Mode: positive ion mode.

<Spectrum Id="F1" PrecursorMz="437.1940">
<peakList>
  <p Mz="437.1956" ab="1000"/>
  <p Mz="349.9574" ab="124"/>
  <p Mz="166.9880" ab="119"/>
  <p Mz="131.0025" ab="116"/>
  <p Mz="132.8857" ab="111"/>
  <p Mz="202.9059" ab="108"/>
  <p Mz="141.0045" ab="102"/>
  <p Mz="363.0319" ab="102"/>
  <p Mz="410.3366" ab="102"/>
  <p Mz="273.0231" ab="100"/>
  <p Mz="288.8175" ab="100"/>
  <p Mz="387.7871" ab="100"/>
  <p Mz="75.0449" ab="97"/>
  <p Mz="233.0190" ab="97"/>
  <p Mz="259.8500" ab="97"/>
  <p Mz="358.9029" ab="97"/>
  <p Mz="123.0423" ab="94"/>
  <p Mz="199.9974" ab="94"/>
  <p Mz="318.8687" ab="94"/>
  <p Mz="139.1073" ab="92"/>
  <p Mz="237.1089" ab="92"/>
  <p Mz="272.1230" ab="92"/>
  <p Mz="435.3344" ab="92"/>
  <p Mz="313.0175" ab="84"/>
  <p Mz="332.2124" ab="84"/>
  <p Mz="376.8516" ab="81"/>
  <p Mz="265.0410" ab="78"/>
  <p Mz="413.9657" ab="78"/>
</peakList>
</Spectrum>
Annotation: Tentative composition C24H30NaO6+. This ion alone may not settle the call. RT = 431 s

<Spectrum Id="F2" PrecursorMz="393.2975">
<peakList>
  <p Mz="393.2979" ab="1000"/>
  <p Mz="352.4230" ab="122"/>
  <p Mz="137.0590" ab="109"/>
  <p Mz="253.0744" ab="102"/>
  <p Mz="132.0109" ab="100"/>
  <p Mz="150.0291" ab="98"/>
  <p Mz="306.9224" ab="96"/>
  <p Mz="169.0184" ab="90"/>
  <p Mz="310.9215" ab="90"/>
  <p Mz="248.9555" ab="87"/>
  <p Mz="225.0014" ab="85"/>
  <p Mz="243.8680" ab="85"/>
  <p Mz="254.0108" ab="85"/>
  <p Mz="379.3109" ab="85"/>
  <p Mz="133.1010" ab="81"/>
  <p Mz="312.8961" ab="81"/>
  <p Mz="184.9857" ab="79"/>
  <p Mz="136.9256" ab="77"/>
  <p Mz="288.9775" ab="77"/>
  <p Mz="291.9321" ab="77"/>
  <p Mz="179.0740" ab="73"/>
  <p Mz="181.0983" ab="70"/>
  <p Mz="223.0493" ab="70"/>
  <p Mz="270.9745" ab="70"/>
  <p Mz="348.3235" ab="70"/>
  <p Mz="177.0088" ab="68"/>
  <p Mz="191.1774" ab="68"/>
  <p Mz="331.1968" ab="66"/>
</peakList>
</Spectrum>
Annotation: Tentative composition C22H42NaO4+. This ion alone may not settle the call. RT = 431 s

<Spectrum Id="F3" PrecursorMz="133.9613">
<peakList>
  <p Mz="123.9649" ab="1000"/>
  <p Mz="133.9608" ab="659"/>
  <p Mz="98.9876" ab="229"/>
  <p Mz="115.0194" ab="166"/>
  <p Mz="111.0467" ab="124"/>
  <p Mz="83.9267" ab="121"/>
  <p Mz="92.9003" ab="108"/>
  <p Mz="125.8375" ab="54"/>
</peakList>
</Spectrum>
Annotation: Likely inorganic or metal-containing ion. Confidence 0.65. RT = 434 s

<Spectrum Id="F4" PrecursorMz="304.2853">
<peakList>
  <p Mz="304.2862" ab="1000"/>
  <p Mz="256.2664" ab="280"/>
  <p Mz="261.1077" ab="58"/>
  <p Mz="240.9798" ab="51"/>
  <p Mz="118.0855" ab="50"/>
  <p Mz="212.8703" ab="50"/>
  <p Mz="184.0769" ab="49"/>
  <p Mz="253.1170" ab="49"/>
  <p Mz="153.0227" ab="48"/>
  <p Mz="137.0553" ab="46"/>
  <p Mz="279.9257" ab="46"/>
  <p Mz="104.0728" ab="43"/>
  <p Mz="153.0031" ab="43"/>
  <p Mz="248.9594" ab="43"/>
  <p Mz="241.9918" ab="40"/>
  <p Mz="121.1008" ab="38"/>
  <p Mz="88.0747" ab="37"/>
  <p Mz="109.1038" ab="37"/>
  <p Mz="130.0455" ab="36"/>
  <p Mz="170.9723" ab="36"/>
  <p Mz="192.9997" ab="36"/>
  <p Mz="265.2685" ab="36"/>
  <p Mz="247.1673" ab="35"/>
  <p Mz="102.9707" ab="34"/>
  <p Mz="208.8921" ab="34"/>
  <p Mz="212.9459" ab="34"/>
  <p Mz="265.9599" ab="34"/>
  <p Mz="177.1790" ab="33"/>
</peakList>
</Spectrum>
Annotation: Tentative composition C17H38NO3+. RT = 434 s

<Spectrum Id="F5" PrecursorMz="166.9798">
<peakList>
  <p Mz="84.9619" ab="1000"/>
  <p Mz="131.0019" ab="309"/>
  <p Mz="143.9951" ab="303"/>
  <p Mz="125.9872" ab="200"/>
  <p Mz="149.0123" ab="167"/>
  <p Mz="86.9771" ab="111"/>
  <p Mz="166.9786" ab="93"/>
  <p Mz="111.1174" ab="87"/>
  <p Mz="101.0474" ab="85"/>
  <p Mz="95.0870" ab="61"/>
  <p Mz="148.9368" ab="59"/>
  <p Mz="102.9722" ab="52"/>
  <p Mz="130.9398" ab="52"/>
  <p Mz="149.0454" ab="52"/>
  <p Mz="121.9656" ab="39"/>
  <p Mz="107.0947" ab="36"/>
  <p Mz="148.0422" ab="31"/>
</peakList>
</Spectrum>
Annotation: Reads as iron adduct ion (FeC6H7O2+). Confidence 0.90. RT = 439 s

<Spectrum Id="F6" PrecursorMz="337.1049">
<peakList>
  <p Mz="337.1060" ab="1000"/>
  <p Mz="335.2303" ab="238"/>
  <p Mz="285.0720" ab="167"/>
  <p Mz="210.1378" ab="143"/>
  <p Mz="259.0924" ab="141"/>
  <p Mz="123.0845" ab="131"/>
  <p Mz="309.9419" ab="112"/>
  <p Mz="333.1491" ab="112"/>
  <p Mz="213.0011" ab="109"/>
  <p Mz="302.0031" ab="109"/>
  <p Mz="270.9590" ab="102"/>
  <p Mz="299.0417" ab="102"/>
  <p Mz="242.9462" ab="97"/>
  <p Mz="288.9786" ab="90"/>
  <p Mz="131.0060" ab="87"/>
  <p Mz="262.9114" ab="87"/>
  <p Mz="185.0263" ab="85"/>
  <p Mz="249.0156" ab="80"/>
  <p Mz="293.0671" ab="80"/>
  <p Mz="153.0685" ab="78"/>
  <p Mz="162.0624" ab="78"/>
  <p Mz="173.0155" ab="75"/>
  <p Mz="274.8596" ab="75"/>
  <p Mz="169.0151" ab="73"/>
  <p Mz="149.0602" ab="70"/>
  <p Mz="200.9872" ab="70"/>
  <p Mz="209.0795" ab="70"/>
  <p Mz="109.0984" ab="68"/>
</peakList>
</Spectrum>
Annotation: Unassigned. RT = 441 s

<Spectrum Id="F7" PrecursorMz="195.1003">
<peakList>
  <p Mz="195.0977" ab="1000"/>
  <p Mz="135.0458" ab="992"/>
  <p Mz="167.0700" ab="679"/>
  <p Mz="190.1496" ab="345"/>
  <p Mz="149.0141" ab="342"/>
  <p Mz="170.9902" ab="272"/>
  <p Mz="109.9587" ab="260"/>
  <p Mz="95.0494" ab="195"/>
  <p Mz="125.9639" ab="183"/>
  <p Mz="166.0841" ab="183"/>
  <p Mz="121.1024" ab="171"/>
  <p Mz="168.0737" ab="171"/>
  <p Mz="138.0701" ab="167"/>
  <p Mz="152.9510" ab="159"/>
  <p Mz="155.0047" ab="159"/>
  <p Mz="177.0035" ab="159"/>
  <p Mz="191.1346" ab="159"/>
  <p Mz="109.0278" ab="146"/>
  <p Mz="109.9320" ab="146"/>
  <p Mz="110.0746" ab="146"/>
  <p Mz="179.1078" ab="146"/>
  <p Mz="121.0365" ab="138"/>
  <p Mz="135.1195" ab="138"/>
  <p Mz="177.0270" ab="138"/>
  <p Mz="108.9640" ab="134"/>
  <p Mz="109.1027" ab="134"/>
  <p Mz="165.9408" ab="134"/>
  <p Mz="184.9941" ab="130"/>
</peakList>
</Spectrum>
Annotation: Losses from the precursor: C2H4 to 167.0700. RT = 444 s

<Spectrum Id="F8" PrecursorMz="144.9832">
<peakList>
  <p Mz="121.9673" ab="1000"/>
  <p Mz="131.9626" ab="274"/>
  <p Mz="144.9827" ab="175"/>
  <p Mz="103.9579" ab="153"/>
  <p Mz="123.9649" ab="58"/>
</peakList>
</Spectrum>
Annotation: Tentative composition C5H2N2NaS+. The call may need more than this one scan. Some main peaks are unassigned, so the spectrum may be mixed. RT = 449 s

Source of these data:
Sample origin: Mus musculus
Acquired on: maXis 4G
Sample: dose: 10x dilution; setting: specific-pathogen-free; extract: methanol; material: peripheral blood plasma
Dataset: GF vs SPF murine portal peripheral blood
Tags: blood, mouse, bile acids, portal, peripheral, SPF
